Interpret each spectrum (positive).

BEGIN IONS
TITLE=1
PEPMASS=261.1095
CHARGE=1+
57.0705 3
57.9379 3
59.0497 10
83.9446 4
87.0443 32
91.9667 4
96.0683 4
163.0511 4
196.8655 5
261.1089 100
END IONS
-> Tentative composition C13H18NaO4+. Estimated probability 0.74. Retention 8.6 min.
Assigned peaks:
  57.0705 = C4H9+
  59.0497 = C3H7O+
  87.0443 = C4H7O2+
  261.1089 = precursor

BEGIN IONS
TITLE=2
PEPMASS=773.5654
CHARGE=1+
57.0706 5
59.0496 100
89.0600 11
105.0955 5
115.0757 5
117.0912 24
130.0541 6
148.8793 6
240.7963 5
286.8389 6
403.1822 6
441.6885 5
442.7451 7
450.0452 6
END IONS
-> [M+H]+ of C39H80O14; a weak lead is CC(O)COC(C)COC(C)COC(C)COC(C)COC(C)COC(C)COC(C)COC(C)COC(C)COC(C)COC(C)COC(C)CO or something close to it. Likely class: Organooxygen compounds. Estimated probability 0.52. Retention 8.1 min.
Possible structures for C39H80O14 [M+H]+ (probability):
  CC(O)COC(C)COC(C)COC(C)COC(C)COC(C)COC(C)COC(C)COC(C)COC(C)COC(C)COC(C)COC(C)CO 0.43
  something else 0.57
Assigned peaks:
  57.0706 = C4H9+
  59.0496 = C3H7O+
  89.0600 = C4H9O2+
  115.0757 = C6H11O2+
  117.0912 = C6H13O2+
  403.1822 = C15H31O12+

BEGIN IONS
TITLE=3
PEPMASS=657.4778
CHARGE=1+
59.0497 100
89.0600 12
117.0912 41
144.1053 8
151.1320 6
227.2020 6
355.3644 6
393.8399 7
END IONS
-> [M+H]+ of C33H68O12; best candidate, uncertain: PPG (11), CC(O)COC(C)COC(C)COC(C)COC(C)COC(C)COC(C)COC(C)COC(C)COC(C)COC(C)CO. Estimated probability 0.65. Retention 9.2 min.
Possible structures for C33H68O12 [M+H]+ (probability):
  PPG (11), CC(O)COC(C)COC(C)COC(C)COC(C)COC(C)COC(C)COC(C)COC(C)COC(C)COC(C)CO 0.65
  something else 0.35
Assigned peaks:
  59.0497 = C3H7O+
  89.0600 = C4H9O2+
  117.0912 = C6H13O2+

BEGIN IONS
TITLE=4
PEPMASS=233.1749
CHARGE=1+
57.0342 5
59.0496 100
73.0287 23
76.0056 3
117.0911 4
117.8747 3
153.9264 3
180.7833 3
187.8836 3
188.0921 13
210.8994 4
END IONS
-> Tentative composition C12H25O4+. Estimated probability 0.73. Retention 8.9 min.
Possible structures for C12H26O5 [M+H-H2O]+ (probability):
  Tetrapropylene glycol, CC(O)COC(C)COC(C)COC(C)CO 0.11
  something else 0.89
Assigned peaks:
  57.0342 = C3H5O+
  59.0496 = C3H7O+
  73.0287 = C3H5O2+
  117.0911 = C6H13O2+

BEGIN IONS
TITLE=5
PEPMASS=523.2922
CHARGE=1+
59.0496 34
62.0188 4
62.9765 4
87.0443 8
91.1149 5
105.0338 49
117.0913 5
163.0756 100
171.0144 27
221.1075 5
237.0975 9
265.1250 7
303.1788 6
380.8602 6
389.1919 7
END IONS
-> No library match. No confident formula. Small ions: 117.0913 C6H13O2+, 87.0443 C4H7O2+, 59.0496 C3H7O+. Retention 9.0 min.

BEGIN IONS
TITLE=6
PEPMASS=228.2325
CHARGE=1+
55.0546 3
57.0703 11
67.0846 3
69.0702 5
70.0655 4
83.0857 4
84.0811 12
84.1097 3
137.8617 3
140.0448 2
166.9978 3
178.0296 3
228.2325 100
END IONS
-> Tentative composition C14H30NO+. Estimated probability 0.64. Retention 7.8 min.
Possible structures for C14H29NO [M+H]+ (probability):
  Tetradecanamide, CCCCCCCCCCCCCC(N)=O 0.06
  CCCCCCCC1CCC(O)C(C)N1C (in silico) 0.03
  something else 0.91
Assigned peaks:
  55.0546 = C4H7+
  57.0703 = C4H9+
  69.0702 = C5H9+
  70.0655 = C4H8N+
  83.0857 = C6H11+
  84.0811 = C5H10N+
  228.2325 = precursor

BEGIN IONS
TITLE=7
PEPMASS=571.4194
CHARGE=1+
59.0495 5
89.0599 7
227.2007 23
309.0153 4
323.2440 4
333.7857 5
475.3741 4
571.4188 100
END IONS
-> Tentative composition C32H59O8+. Estimated probability 0.52. Retention 8.9 min.
Assigned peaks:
  59.0495 = C3H7O+
  227.2007 = C14H27O2+
  323.2440 = C16H35O6+
  571.4188 = precursor

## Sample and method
Mass spectrometer: Q Exactive
Sample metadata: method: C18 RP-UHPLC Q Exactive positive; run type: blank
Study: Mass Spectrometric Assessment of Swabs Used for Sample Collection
